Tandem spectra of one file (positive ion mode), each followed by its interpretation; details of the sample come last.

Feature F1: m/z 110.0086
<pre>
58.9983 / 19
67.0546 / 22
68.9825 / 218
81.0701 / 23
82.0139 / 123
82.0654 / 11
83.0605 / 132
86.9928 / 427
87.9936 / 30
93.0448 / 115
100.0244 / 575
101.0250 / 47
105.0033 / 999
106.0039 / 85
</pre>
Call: Probably not a sample metabolite as such: magnesium adduct ion, MgC3H4NO2+. tR 0.2 min.

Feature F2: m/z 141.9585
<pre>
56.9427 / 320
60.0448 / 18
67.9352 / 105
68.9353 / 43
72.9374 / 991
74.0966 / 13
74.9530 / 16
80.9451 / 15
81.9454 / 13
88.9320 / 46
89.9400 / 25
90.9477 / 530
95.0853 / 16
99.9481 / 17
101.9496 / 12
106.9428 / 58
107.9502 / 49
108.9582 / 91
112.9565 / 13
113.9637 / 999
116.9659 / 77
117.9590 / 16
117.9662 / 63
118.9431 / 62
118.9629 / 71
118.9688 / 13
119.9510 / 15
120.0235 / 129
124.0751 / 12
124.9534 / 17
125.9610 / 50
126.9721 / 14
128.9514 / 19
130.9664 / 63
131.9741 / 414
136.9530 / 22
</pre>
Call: Reads as inorganic or metal-containing ion. tR 0.1 min.

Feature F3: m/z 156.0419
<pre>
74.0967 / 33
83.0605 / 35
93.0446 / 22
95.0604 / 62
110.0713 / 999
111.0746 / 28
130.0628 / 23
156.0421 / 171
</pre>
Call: Reads as inorganic or metal-containing ion. A better scan would help confirm this. tR 0.2 min.

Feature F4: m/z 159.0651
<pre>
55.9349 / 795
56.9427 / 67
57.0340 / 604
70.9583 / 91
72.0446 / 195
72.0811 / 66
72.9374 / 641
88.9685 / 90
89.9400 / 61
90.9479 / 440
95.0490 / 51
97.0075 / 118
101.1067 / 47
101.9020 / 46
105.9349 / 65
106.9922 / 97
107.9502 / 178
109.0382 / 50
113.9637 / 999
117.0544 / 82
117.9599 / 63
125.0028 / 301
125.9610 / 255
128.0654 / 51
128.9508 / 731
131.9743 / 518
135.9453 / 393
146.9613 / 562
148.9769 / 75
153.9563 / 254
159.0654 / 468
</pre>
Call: Tentative composition C7H11O4+. A better scan would help confirm this. Some main peaks are unassigned, so the spectrum may be mixed. tR 0.0 min.

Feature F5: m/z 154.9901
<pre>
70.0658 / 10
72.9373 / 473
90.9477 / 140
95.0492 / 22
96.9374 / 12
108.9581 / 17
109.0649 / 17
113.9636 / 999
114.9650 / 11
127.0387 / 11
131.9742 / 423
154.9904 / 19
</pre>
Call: Reads as inorganic or metal-containing ion. tR 0.1 min.

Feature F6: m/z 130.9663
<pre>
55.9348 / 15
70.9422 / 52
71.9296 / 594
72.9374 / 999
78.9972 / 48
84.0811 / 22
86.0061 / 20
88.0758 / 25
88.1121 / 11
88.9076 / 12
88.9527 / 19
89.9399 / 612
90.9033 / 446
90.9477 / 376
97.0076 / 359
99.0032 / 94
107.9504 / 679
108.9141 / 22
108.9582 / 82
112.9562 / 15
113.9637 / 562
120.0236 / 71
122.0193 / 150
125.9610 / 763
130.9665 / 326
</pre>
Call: Probably not a sample metabolite as such: iron adduct ion, FeC2H5NO2+. tR 0.1 min.

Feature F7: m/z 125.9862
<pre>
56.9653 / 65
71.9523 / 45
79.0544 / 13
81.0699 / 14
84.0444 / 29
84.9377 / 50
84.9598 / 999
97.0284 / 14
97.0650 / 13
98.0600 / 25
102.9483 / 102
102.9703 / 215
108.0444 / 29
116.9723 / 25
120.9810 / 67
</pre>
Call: Probably not a sample metabolite as such: calcium adduct ion, CaC3H4NO2+. tR 0.1 min.

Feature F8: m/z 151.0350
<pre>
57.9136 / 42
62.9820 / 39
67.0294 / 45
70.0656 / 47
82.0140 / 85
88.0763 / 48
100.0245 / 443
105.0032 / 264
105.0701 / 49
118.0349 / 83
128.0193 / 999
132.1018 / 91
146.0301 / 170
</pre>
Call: Probably not a sample metabolite as such: magnesium adduct ion, MgC5H7N2O2+. tR 0.2 min.

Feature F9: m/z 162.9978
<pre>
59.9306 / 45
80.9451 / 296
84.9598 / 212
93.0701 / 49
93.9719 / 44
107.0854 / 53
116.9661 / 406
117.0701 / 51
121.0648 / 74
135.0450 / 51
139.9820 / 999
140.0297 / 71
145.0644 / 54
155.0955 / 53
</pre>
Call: Reads as inorganic or metal-containing ion. tR 0.1 min.

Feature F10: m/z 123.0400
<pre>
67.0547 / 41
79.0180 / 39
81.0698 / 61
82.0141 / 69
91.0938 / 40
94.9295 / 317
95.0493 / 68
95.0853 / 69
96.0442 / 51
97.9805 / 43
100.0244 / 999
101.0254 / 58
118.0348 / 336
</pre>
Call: Probably not a sample metabolite as such: magnesium adduct ion, MgC4H7N2O+. tR 0.2 min.

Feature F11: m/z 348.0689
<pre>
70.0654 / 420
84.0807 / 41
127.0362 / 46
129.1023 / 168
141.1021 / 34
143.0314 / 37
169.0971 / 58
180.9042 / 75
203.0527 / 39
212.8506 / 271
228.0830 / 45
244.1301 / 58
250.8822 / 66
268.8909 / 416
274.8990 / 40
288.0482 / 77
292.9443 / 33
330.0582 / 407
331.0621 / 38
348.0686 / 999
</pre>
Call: Tentative composition C14H15NNaO8+. tR 0.3 min.

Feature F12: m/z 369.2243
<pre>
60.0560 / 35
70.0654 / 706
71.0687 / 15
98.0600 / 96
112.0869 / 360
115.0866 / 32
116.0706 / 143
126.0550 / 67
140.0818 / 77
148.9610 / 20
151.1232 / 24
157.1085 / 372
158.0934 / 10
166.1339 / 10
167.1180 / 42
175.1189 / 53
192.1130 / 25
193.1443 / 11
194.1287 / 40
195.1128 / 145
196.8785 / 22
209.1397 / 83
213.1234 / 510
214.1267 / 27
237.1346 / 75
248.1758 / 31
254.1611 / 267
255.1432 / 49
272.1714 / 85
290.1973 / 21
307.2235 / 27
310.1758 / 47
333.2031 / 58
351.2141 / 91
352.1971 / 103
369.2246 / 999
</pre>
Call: Likely H-arg-pro-pro-oh sulfate salt, NC(N)=NCCCC(N)C(=O)N1CCCC1C(=O)N1CCCC1C(=O)O or a close isomer (C16H28N6O4, [M+H]+). tR 0.3 min.
Possible structures for C16H28N6O4 [M+H]+ (probability): 76% H-arg-pro-pro-oh sulfate salt, NC(N)=NCCCC(N)C(=O)N1CCCC1C(=O)N1CCCC1C(=O)O | 24% other
Fragment ions: 70.0654: C4H8N+ | 98.0600: C5H8NO+ | 112.0869: C5H10N3+ | 115.0866: C5H11N2O+ | 116.0706: C5H10NO2+ | 126.0550: C6H8NO2+ | 140.0818: C6H10N3O+ | 157.1085: C6H13N4O+ | 167.1180: C9H15N2O+ | 175.1189: C6H15N4O2+ | 194.1287: C10H16N3O+ | 195.1128: C10H15N2O2+ | 209.1397: C10H17N4O+ | 213.1234: C10H17N2O3+ | 237.1346: C11H17N4O2+ | 248.1758: C14H22N3O+ | 254.1611: C11H20N5O2+ | 272.1714: C11H22N5O3+ (loss of C5H7NO) | 310.1758: C15H24N3O4+ (loss of CH5N3) | 333.2031: C16H25N6O2+ (loss of 2 H2O) | 351.2141: C16H27N6O3+ (loss of H2O) | 352.1971: C16H26N5O4+ (loss of NH3) | 369.2246: C16H29N6O4+ precursor

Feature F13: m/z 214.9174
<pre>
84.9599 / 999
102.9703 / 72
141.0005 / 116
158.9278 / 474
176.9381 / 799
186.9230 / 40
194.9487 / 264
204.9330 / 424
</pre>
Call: Reads as inorganic or metal-containing ion. tR 0.1 min.

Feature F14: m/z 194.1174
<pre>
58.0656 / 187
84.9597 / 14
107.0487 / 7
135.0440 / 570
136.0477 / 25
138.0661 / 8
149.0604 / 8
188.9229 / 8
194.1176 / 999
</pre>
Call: [M]+ of C11H16NO2; best candidate, uncertain: (4-carboxyphenyl)methyl-trimethylazanium, C[N+](C)(C)Cc1ccc(C(=O)O)cc1. tR 0.0 min.
Possible structures for C11H16NO2 [M]+ (probability): 58% (4-carboxyphenyl)methyl-trimethylazanium, C[N+](C)(C)Cc1ccc(C(=O)O)cc1 | 6% (3-carboxyphenyl)methyl-trimethylazanium, C[N+](C)(C)Cc1cccc(C(=O)O)c1 | 36% other
Fragment ions: 58.0656: C3H8N+ | 135.0440: C8H7O2+ (loss of C3H9N) | 194.1176: C11H16NO2+ precursor

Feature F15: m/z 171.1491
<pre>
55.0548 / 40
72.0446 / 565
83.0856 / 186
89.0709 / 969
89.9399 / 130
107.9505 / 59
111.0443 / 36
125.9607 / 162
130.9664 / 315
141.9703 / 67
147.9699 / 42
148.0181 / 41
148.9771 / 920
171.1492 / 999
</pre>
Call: [M+H]+ of C9H18N2O; best candidate, uncertain: 3-Cyclohexyl-1,1-dimethylurea, CN(C)C(=O)NC1CCCCC1. tR 0.1 min.
Possible structures for C9H18N2O [M+H]+ (probability): 60% 3-Cyclohexyl-1,1-dimethylurea, CN(C)C(=O)NC1CCCCC1 | 40% other
Fragment ions: 55.0548: C4H7+ | 72.0446: C3H6NO+ (loss of C6H13N) | 83.0856: C6H11+ (loss of C3H8N2O) | 89.0709: C3H9N2O+ (loss of C6H10) | 171.1492: C9H19N2O+ precursor

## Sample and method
Sample origin: Homo sapiens
MS platform: Q Exactive
Extract: 80% methanol
Material: saliva
Time: 19:00 h
Data set: SEED - Saliva Dataset
